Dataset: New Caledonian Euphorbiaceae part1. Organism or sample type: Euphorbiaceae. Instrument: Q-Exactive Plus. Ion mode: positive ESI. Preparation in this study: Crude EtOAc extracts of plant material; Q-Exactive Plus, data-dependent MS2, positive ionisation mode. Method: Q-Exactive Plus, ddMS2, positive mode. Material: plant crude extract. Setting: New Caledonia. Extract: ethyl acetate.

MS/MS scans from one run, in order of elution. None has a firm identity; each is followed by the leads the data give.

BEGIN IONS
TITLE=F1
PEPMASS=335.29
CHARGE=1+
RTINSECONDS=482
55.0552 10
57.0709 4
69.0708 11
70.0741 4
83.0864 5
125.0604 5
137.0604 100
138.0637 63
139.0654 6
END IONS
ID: Small ions: 83.0864 C6H11+, 69.0708 C5H9+.

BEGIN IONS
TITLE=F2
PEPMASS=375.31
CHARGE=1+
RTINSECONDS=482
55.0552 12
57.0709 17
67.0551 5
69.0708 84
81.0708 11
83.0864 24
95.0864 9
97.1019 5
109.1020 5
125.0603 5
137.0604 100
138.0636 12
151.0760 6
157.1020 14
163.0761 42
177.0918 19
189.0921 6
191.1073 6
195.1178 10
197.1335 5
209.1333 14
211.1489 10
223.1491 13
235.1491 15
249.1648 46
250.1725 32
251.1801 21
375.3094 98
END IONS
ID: Small ions: 157.1020 C12H13+, 151.0760 C9H11O2+, 137.0604 C8H9O2+, 95.0864 C7H11+, 83.0864 C6H11+, 81.0708 C6H9+, 69.0708 C5H9+.

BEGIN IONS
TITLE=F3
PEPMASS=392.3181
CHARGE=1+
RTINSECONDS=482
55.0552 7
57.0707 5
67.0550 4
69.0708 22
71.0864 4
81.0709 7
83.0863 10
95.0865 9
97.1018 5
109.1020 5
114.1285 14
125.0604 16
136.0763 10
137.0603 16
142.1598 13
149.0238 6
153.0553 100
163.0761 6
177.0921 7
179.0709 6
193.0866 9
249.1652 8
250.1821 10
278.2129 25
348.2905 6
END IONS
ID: Small ions: 153.0553 C8H9O3+, 142.1598 C9H20N+, 136.0763 C8H10NO+, 125.0604 C7H9O2+, 114.1285 C7H16N+, 109.1020 C8H13+, 95.0865 C7H11+, 83.0863 C6H11+.

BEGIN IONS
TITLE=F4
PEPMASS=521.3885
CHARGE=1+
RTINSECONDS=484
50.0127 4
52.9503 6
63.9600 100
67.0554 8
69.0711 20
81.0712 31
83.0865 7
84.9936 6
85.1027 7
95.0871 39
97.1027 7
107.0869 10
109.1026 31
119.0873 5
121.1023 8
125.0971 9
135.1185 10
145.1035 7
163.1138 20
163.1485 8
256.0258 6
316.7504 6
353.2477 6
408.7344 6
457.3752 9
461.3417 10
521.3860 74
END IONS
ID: Small ions: 163.1485 C12H19+, 125.0971 C8H13O+.

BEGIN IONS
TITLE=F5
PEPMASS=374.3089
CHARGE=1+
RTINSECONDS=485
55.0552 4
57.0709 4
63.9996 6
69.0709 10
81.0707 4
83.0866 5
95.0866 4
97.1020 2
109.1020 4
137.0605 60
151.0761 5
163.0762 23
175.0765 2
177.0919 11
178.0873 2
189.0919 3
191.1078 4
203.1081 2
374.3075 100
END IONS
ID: Small ions: 151.0761 C9H11O2+, 137.0605 C8H9O2+, 109.1020 C8H13+, 81.0707 C6H9+.

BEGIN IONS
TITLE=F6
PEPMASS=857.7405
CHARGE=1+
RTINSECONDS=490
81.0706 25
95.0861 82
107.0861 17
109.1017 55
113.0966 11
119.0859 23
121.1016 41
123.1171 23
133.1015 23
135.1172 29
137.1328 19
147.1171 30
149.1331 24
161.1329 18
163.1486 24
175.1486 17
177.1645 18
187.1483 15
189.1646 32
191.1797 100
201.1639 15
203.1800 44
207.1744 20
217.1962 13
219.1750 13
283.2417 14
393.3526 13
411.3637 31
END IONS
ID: Small ions: 163.1486 C12H19+, 137.1328 C10H17+, 119.0859 C9H11+, 113.0966 C7H13O+, 109.1017 C8H13+, 107.0861 C8H11+, 95.0861 C7H11+, 81.0706 C6H9+.

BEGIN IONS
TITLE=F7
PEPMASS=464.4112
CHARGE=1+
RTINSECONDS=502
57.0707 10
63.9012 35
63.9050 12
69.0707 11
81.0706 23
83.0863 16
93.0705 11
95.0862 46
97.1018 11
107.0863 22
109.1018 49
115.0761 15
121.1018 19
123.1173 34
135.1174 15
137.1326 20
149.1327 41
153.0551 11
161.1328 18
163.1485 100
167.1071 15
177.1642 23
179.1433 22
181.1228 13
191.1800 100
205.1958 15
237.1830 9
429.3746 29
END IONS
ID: Small ions: 163.1485 C12H19+, 137.1326 C10H17+, 115.0761 C6H11O2+, 109.1018 C8H13+, 107.0863 C8H11+, 95.0862 C7H11+, 83.0863 C6H11+, 81.0706 C6H9+.

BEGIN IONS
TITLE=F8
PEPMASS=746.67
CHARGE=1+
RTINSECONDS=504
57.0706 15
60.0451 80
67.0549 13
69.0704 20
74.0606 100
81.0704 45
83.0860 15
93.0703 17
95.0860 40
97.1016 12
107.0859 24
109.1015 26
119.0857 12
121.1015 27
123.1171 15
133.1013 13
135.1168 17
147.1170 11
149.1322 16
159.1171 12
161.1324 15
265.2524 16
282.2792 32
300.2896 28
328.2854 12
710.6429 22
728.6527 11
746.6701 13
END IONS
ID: Small ions: 109.1015 C8H13+, 107.0859 C8H11+, 95.0860 C7H11+, 93.0703 C7H9+, 81.0704 C6H9+, 74.0606 C3H8NO+, 69.0704 C5H9+, 60.0451 C2H6NO+.

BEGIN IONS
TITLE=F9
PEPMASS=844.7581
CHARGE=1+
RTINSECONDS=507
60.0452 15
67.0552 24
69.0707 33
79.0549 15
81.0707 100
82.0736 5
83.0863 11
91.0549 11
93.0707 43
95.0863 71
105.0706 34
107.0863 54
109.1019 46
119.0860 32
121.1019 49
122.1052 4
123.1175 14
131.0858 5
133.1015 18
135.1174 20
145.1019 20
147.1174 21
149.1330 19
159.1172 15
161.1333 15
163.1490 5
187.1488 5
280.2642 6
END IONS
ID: Small ions: 119.0860 C9H11+, 109.1019 C8H13+, 107.0863 C8H11+, 105.0706 C8H9+, 95.0863 C7H11+, 93.0707 C7H9+, 81.0707 C6H9+, 69.0707 C5H9+.

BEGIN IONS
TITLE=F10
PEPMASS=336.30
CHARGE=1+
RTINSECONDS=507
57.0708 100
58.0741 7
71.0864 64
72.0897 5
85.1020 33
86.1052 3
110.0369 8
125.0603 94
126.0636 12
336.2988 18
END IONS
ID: Small ions: 125.0603 C7H9O2+, 85.1020 C6H13+, 71.0864 C5H11+, 57.0708 C4H9+.

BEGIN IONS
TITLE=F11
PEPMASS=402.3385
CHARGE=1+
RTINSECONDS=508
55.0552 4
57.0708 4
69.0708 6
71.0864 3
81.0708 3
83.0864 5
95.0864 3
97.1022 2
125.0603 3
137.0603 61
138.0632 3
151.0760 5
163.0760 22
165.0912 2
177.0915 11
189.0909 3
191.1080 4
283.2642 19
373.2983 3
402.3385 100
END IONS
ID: Small ions: 83.0864 C6H11+, 81.0708 C6H9+, 69.0708 C5H9+, 57.0708 C4H9+.

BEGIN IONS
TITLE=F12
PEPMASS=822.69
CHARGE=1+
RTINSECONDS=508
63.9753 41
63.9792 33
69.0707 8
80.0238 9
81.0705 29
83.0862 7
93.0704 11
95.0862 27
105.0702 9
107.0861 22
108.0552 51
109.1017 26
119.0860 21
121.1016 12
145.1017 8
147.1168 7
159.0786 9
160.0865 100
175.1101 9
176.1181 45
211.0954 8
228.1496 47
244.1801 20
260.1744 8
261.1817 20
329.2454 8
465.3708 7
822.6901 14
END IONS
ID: Small ions: 160.0865 C9H10N3+, 119.0860 C9H11+, 109.1017 C8H13+, 108.0552 C5H6N3+, 107.0861 C8H11+, 95.0862 C7H11+, 93.0704 C7H9+, 81.0705 C6H9+.

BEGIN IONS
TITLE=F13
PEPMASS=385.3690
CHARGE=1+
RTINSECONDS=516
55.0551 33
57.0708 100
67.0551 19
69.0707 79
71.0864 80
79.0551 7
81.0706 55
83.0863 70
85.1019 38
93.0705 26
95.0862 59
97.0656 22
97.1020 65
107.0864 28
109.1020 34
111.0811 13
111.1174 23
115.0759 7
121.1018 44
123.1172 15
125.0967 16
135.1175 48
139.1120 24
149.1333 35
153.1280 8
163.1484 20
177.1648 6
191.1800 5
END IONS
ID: Small ions: 97.1020 C7H13+, 95.0862 C7H11+, 85.1019 C6H13+, 83.0863 C6H11+, 81.0706 C6H9+, 71.0864 C5H11+, 69.0707 C5H9+, 57.0708 C4H9+.

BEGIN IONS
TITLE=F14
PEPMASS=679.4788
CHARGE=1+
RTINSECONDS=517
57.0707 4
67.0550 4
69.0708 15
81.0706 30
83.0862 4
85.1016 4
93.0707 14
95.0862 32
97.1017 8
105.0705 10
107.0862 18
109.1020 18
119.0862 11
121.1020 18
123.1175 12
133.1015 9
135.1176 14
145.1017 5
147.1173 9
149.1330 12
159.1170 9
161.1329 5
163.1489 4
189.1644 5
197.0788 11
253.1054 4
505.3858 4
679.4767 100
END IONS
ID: Small ions: 119.0862 C9H11+, 109.1020 C8H13+, 107.0862 C8H11+, 105.0705 C8H9+, 95.0862 C7H11+, 93.0707 C7H9+, 81.0706 C6H9+, 69.0708 C5H9+.

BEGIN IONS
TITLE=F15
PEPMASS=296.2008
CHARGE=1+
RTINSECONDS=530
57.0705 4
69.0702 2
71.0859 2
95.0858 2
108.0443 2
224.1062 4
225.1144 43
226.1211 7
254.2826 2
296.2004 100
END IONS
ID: Small ions: 95.0858 C7H11+, 69.0702 C5H9+, 57.0705 C4H9+.

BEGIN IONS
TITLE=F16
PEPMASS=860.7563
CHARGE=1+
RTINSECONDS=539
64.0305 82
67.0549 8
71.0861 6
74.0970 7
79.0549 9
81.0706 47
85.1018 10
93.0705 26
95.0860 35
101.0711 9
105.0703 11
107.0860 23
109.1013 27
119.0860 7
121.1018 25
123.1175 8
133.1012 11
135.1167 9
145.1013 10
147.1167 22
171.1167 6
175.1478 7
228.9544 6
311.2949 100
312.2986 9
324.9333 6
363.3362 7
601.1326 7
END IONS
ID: Small ions: 109.1013 C8H13+, 107.0860 C8H11+, 105.0703 C8H9+, 101.0711 C4H9N2O+, 95.0860 C7H11+, 93.0705 C7H9+, 85.1018 C6H13+, 81.0706 C6H9+.

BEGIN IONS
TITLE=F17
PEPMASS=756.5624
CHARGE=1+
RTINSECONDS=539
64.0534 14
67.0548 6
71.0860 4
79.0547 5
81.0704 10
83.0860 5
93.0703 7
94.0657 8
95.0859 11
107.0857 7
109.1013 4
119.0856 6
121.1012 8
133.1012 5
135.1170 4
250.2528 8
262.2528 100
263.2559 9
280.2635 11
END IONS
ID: Small ions: 119.0856 C9H11+, 107.0857 C8H11+, 95.0859 C7H11+, 94.0657 C6H8N+, 93.0703 C7H9+, 81.0704 C6H9+, 67.0548 C5H7+.

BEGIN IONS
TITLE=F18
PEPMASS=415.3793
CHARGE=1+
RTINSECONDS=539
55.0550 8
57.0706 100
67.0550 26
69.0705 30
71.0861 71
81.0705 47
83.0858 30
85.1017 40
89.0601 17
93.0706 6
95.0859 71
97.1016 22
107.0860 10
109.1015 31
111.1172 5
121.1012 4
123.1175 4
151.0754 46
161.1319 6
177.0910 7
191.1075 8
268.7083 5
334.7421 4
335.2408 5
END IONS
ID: Small ions: 109.1015 C8H13+, 95.0859 C7H11+, 85.1017 C6H13+, 83.0858 C6H11+, 81.0705 C6H9+, 71.0861 C5H11+, 69.0705 C5H9+, 57.0706 C4H9+.

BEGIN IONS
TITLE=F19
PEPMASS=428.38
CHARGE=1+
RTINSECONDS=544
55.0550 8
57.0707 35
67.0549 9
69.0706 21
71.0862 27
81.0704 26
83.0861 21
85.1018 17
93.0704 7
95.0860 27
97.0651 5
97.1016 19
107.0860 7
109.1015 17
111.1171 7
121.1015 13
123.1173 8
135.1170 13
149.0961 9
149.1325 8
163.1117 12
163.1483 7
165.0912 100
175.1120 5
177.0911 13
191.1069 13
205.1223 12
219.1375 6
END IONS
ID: Small ions: 97.1016 C7H13+, 95.0860 C7H11+, 85.1018 C6H13+, 83.0861 C6H11+, 81.0704 C6H9+, 71.0862 C5H11+, 69.0706 C5H9+, 57.0707 C4H9+.
